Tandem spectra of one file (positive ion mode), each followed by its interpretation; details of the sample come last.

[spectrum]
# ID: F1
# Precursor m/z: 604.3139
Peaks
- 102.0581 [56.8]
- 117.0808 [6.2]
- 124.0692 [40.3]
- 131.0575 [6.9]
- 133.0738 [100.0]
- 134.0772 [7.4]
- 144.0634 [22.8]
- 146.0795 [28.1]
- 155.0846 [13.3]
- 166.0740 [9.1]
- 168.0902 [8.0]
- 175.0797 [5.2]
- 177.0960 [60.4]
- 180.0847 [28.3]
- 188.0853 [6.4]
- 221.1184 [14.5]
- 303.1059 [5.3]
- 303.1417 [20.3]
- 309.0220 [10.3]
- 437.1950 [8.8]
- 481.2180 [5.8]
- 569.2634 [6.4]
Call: Tentative composition C33H42N5O6+. This ion alone may not settle the call. Estimated probability 0.82. RT = 366 s.
Assigned peaks: 133.0738 = C8H9N2+ | 146.0795 = C6H12NO3+ | 155.0846 = C12H11+ | 177.0960 = C5H13N4O3+ | 180.0847 = C6H14NO5+ | 303.1059 = C14H15N4O4+ | 303.1417 = C15H19N4O3+ | 437.1950 = C26H29O6+

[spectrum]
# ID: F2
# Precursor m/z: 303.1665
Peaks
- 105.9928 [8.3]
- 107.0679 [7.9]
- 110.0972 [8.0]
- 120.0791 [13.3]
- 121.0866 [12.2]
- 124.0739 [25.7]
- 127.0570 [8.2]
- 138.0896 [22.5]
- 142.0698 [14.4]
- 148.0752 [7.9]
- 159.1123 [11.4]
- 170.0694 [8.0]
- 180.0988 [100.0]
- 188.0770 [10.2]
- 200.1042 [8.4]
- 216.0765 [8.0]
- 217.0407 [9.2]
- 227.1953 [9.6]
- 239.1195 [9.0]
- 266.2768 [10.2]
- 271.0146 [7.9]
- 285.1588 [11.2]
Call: Tentative composition C17H23N2O3+. This scan alone may not settle the call. Much of the strong signal is not assigned to this ion. RT = 414 s

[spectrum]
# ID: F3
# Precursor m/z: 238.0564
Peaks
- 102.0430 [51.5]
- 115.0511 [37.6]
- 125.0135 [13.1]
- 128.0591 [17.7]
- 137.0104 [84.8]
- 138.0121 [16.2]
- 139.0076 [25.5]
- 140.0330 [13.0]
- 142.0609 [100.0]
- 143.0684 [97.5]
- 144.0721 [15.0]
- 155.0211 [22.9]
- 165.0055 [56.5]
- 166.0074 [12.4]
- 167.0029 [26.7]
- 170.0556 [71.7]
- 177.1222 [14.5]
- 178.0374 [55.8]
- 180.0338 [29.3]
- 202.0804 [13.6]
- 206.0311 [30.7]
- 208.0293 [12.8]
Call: Losses from the precursor: CH4O to 206.0311, HCl to 202.0804. RT = 359 s

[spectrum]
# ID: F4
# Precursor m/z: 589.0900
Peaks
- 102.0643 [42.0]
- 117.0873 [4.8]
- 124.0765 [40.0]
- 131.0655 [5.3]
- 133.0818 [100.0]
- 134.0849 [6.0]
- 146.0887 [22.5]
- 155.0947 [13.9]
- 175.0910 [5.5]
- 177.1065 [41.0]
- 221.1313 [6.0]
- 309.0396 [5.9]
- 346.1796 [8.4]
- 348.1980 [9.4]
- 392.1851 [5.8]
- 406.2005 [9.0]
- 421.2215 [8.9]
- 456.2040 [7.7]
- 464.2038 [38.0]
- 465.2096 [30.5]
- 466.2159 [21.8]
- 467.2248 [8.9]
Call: Low-mass fragments fit 124.0765 C7H10NO+, 102.0643 C3H8N3O+. RT = 364 s

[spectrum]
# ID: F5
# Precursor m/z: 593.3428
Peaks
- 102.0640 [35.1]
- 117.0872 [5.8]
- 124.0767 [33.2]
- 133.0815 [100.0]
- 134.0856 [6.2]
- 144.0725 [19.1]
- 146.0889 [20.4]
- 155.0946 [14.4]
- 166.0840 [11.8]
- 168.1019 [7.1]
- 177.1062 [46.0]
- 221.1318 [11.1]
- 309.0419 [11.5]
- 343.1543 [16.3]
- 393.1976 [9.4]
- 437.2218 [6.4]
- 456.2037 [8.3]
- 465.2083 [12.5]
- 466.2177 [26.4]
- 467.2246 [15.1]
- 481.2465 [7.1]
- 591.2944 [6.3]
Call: Low-mass fragments fit 124.0767 C7H10NO+, 102.0640 C3H8N3O+. RT = 365 s

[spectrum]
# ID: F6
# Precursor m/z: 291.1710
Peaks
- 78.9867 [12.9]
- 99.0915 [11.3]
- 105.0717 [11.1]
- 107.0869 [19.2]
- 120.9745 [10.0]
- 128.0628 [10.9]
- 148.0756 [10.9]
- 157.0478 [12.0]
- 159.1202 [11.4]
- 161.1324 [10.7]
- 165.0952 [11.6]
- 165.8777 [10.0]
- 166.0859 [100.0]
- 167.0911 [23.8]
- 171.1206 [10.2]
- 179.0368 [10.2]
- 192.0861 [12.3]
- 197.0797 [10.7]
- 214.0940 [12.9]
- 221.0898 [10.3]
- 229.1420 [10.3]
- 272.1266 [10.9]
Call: Tentative composition C16H23N2O3+. This scan alone may not settle the call. RT = 413 s

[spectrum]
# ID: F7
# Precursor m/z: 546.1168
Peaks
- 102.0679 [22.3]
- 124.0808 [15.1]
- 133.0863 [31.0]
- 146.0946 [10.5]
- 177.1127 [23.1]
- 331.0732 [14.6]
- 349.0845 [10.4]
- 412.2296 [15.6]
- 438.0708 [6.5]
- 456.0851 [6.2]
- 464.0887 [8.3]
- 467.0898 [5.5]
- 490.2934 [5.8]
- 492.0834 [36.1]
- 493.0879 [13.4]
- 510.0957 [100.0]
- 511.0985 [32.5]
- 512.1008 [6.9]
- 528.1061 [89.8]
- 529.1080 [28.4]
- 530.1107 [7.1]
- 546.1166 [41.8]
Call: C27H20N3O10+; most likely C27H19N3O10 as [M+H]+. No structure assigned. Estimated probability 0.84. RT = 412 s.
Ranked candidates for C27H19N3O10 [M+H]+: O=C(O)c1cc(N=C2C=C(Nc3ccc(O)c(C(=O)O)c3)C(=Nc3ccc(O)c(C(=O)O)c3)C=C2O)ccc1O (0.13) | none of these (0.87)
Assigned peaks: 464.0887 = C26H14N3O6+ | 492.0834 = C27H14N3O7+ | 510.0957 = C27H16N3O8+ | 528.1061 = C27H18N3O9+ | 546.1166 = C27H20N3O10+ precursor

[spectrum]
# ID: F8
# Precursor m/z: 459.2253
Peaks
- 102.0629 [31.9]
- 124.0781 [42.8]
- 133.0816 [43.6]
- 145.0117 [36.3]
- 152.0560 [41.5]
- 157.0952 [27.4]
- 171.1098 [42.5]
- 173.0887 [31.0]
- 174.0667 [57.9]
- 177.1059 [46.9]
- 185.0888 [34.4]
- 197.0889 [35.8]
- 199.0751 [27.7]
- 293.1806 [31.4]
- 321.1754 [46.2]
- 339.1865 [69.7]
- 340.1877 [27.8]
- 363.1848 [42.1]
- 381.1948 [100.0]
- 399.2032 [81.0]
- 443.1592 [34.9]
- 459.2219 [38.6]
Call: Losses from the precursor: C2H4O2 to 399.2032. RT = 360 s

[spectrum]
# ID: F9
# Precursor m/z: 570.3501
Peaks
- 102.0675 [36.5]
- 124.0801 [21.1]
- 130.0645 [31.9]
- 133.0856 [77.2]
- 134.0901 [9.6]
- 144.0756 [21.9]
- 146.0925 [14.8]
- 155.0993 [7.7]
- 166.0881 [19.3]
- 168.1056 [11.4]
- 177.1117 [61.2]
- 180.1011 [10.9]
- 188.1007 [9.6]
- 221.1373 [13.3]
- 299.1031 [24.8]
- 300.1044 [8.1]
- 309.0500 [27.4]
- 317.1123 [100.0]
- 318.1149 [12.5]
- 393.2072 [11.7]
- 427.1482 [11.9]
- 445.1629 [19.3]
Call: Tentative composition C30H49N3NaO6+. This ion alone may not settle the call. Estimated probability 0.64. RT = 341 s.
Assigned peaks: 130.0645 = C9H8N+ | 144.0756 = C5H10N3O2+ | 180.1011 = C10H14NO2+

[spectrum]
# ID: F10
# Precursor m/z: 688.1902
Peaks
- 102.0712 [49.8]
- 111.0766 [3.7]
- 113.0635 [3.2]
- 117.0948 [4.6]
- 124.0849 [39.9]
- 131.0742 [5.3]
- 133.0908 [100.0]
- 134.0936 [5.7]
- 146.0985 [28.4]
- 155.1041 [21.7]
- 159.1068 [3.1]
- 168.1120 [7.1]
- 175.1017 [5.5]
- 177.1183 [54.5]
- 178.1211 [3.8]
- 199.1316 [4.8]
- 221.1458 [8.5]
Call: Tentative formulas, best first: C33H33F3N3O8S+, score 0.32. RT = 374 s

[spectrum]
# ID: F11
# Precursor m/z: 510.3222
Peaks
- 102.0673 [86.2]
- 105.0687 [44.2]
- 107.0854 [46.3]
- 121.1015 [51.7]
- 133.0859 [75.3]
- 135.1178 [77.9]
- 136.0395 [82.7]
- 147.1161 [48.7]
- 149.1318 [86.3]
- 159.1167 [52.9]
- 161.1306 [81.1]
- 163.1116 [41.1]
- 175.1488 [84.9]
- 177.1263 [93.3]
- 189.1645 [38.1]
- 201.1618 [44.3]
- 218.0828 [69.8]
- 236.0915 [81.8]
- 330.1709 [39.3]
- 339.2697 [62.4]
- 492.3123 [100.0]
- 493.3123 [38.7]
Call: Tentative composition C28H48NO5S+. Estimated probability 0.83. RT = 411 s.
Assigned peaks: 105.0687 = C8H9+ | 107.0854 = C8H11+ | 121.1015 = C9H13+ | 135.1178 = C10H15+ | 136.0395 = C7H6NO2+ | 147.1161 = C11H15+ | 149.1318 = C11H17+ | 159.1167 = C12H15+ | 161.1306 = C12H17+ | 163.1116 = C11H15O+ | 177.1263 = C12H17O+ | 201.1618 = C15H21+ | 218.0828 = C9H16NO3S+ | 330.1709 = C16H28NO4S+ | 492.3123 = C28H46NO4S+

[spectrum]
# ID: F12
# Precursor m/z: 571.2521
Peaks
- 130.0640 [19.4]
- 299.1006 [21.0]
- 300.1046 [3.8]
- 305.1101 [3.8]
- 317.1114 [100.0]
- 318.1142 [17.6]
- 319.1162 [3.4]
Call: C32H35N4O6+; most likely C32H34N4O6 as [M+H]+. No structure assigned. Estimated probability 0.81. RT = 332 s.
Assigned peaks: 130.0640 = C9H8N+ | 299.1006 = C16H15N2O4+ | 317.1114 = C16H17N2O5+

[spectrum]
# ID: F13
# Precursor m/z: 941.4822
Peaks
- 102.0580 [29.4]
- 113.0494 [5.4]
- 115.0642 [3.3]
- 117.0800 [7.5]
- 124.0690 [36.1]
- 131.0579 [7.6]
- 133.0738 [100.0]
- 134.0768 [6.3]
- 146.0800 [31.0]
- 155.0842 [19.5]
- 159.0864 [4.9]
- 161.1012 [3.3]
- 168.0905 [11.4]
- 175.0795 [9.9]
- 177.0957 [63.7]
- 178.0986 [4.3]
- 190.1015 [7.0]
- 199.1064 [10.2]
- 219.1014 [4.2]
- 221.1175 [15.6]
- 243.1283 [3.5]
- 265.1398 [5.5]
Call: Tentative composition C48H77O14S2+. This scan alone may not settle the call. Much of the strong signal is not assigned to this ion. RT = 393 s

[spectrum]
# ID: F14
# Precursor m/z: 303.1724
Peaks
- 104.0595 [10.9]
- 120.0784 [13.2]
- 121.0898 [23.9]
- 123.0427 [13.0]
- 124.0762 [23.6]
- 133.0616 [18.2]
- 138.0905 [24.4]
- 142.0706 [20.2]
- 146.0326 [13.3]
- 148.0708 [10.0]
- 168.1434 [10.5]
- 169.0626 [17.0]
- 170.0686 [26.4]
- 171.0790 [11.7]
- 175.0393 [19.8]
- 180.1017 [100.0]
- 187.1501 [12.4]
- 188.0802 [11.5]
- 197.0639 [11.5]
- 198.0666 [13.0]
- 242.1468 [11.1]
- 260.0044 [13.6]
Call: C17H23N2O3+; most likely C17H22N2O3 as [M+H]+. No structure assigned. This scan alone may not settle the call. Estimated probability 0.71. RT = 412 s.
Ranked candidates for C17H22N2O3 [M+H]+: CCC1=C(C)C(=O)NC1=Cc1[nH]c(C)c(CCC(=O)O)c1C (0.15) | CCC1=C(CC)C(=Cc2[nH]cc(CCC(=O)O)c2C)NC1=O (0.03) | none of these (0.82)
Assigned peaks: 120.0784 = C8H10N+ | 123.0427 = C7H7O2+ | 124.0762 = C7H10NO+ | 133.0616 = C4H9N2O3+ | 138.0905 = C8H12NO+ | 169.0626 = C12H9O+ | 171.0790 = C12H11O+ | 175.0393 = C10H7O3+ | 180.1017 = C10H14NO2+

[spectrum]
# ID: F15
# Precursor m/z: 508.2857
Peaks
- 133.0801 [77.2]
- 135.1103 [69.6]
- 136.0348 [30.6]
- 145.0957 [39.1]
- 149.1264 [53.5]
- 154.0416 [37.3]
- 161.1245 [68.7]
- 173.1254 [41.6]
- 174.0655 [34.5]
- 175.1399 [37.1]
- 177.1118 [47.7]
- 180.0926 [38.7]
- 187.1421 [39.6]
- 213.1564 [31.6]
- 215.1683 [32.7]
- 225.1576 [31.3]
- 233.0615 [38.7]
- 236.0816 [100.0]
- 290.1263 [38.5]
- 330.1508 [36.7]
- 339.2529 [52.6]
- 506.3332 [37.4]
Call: Low-mass fragments fit 149.1264 C6H17N2O2+. RT = 418 s

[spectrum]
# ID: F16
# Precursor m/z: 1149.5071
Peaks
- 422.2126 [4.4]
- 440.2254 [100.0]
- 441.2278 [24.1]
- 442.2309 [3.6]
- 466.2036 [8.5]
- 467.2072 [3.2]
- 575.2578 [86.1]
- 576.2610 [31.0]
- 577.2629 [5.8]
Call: Tentative composition C66H71F2N4O12+. RT = 410 s

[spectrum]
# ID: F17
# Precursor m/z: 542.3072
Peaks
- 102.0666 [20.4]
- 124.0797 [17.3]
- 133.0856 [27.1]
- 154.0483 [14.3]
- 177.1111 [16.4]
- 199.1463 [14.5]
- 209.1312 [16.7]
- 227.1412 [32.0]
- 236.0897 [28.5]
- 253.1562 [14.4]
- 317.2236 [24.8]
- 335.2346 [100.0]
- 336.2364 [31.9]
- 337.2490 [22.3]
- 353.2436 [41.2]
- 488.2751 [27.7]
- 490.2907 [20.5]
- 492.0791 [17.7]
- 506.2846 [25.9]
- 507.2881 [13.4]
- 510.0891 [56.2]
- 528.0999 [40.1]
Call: Losses from the precursor: 2 H2O to 506.2846, 3 H2O to 488.2751. RT = 422 s

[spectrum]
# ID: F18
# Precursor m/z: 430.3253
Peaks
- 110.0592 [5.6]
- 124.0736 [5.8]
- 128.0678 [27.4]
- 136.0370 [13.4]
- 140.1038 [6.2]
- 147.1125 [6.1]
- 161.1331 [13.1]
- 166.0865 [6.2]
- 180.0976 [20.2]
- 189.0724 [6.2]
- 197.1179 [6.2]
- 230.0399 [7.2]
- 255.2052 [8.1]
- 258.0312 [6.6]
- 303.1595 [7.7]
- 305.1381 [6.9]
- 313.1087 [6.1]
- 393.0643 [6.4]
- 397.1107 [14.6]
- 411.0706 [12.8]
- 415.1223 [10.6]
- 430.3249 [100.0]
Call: Tentative composition C27H44NO3+. This scan alone may not settle the call. RT = 328 s

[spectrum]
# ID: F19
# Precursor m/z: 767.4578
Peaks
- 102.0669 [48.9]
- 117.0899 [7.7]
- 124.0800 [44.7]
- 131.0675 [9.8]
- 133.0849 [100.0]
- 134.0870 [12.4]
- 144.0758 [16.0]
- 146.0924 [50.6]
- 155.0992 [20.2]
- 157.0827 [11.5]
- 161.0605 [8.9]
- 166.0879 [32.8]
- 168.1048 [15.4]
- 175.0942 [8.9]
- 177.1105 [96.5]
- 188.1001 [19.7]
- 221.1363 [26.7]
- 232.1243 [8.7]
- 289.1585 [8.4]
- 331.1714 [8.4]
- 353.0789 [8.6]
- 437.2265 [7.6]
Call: Tentatively HO-PEG17-OH, OCCOCCOCCOCCOCCOCCOCCOCCOCCOCCOCCOCCOCCOCCOCCOCCOCCO (C34H70O18, [M+H]+). Estimated probability 0.57. RT = 422 s.
Ranked candidates for C34H70O18 [M+H]+: HO-PEG17-OH, OCCOCCOCCOCCOCCOCCOCCOCCOCCOCCOCCOCCOCCOCCOCCOCCOCCO (0.57) | none of these (0.43)
Assigned peaks: 117.0899 = C6H13O2+ | 133.0849 = C6H13O3+ | 161.0605 = C10H9O2+ | 175.0942 = C8H15O4+ | 177.1105 = C8H17O4+ | 221.1363 = C10H21O5+ | 289.1585 = C21H21O+ | 331.1714 = C16H27O7+

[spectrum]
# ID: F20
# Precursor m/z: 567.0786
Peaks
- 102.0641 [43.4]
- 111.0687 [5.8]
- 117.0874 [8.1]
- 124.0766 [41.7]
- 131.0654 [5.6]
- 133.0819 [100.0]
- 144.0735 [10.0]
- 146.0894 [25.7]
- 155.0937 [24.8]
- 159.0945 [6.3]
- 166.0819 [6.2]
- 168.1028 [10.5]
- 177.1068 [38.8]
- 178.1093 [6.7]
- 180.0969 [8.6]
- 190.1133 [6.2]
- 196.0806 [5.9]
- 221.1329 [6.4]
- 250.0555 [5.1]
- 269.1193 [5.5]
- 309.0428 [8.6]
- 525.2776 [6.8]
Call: Low-mass fragments fit 124.0766 C7H10NO+, 102.0641 C3H8N3O+. RT = 363 s

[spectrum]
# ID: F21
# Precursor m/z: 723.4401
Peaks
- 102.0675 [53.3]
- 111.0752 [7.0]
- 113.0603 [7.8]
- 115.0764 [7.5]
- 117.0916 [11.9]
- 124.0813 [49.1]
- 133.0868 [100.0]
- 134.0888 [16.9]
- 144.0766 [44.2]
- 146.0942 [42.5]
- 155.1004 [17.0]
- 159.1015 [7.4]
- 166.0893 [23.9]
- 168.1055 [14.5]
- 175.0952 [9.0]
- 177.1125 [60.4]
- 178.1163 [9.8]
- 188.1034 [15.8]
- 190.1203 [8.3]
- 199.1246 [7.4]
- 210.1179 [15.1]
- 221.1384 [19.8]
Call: [M+H]+ of C32H66O17; probably HO-PEG16-OH, OCCOCCOCCOCCOCCOCCOCCOCCOCCOCCOCCOCCOCCOCCOCCOCCO or a near isomer. Estimated probability 0.88. RT = 412 s.
Ranked candidates for C32H66O17 [M+H]+: HO-PEG16-OH, OCCOCCOCCOCCOCCOCCOCCOCCOCCOCCOCCOCCOCCOCCOCCOCCO (0.43) | none of these (0.57)
Assigned peaks: 113.0603 = C6H9O2+ | 115.0764 = C6H11O2+ | 117.0916 = C6H13O2+ | 133.0868 = C6H13O3+ | 159.1015 = C8H15O3+ | 175.0952 = C8H15O4+ | 177.1125 = C8H17O4+ | 221.1384 = C10H21O5+

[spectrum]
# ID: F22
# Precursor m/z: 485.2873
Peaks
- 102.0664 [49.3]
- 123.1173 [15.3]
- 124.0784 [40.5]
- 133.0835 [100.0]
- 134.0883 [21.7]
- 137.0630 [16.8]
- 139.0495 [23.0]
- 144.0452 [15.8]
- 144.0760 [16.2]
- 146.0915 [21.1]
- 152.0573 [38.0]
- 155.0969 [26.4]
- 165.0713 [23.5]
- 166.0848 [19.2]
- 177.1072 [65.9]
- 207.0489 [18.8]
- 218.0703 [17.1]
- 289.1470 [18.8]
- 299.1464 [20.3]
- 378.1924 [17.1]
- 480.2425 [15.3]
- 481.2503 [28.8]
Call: Tentative composition C27H42NaO6+. This ion alone may not settle the call. RT = 406 s

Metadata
Organisms in the study include: Homo sapiens, Rattus norvegicus
Instrument: maXis
Preparation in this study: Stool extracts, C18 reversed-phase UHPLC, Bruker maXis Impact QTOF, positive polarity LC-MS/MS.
Material: stool
Method: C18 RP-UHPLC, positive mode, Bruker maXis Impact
Dataset: Global Stool Dataset - C18-LC-MS/MS Positive polarity
